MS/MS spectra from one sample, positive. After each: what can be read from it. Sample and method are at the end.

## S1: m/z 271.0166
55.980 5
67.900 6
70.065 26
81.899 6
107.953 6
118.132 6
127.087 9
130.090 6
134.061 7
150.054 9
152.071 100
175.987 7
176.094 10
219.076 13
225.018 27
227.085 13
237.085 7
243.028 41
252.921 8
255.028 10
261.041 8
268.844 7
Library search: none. No formula scored well. By mass alone: 70.065 C4H8N+. Commonly read as 70.065 (proline immonium), though other structures fit. Observed at 0.5 min.

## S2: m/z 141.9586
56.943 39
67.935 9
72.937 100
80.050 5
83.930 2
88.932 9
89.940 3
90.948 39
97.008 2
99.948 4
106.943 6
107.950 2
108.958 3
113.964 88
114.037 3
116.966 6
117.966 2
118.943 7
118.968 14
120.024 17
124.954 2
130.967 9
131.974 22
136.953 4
Likely inorganic or metal-containing ion. Observed at 0.5 min.

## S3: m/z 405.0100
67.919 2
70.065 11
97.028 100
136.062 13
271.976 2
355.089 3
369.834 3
Tentatively Uridine 5'-diphosphate, O=c1ccn(C2OC(COP(=O)(O)OP(=O)(O)O)C(O)C2O)c(=O)[nH]1 or a related isomer (C9H14N2O12P2, [M+H]+). Class: Pyrimidine nucleotides. A better scan would help confirm this. Observed at 0.5 min.
Chance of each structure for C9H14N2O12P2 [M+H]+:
  Uridine 5'-diphosphate, O=c1ccn(C2OC(COP(=O)(O)OP(=O)(O)O)C(O)C2O)c(=O)[nH]1: 0.21
  something else: 0.79
Peak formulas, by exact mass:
  70.065 = C4H8N+
  97.028 = C5H5O2+

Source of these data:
Organism: Mus musculus
Mass spectrometer: Q Exactive
Preparation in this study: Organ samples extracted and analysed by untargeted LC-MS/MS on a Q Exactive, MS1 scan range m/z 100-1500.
This injection: sex: female; material: brain
Dataset: ABX 3D Mouse Plates 22-28
